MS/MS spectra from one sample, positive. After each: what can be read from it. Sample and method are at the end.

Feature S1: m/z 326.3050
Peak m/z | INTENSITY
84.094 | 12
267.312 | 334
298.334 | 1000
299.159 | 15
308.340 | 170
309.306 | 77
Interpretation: Tentative composition C20H40NO2+. Much of the strong signal is not assigned to this ion. RT 1434 s.

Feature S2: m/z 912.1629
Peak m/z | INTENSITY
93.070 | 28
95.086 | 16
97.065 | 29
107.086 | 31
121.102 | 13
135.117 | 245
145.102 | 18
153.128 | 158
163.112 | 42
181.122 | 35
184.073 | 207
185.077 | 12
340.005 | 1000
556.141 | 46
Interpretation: [M+H]+ of C27H44N7O20P3S; a weak lead is 3-Hydroxy-3-methylglutaryl-CoA, CC(O)(CC(=O)O)CC(=O)SCCNC(=O)CCNC(=O)C(O)C(C)(C)COP(=O)(O)OP(=O)(O)OCC1OC(n2cnc3c(N)ncnc32)C(O)C1OP(=O)(O)O or something close to it. RT 1428 s.
Possible structures for C27H44N7O20P3S [M+H]+ (probability): 0.38 3-Hydroxy-3-methylglutaryl-CoA, CC(O)(CC(=O)O)CC(=O)SCCNC(=O)CCNC(=O)C(O)C(C)(C)COP(=O)(O)OP(=O)(O)OCC1OC(n2cnc3c(N)ncnc32)C(O)C1OP(=O)(O)O; 0.62 none of these
Peak formulas, by exact mass: m/z 135.117 C10H15+

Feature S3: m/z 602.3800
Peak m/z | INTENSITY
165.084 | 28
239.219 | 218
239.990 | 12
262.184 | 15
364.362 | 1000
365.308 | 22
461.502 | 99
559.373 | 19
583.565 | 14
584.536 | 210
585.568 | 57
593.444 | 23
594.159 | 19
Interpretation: Tentative composition C31H57NO8P+. RT 1431 s.

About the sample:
Source: Mus musculus; MERS coronavirus
MS platform: LTQ Orbitrap Velos
Strain: C57BL/6J-hDPP4
Material: lung
Time: day 2
Dose: 5x10^4 pfu
Treatment: icMERS-CoV MA1 infection, 5x10^4 pfu
Method: lipidomics LC-MS/MS positive mode, LTQ Orbitrap Velos, HSS T3
Title: Mouse lung lipidome response to an icMERS coronavirus MM001
MassIVE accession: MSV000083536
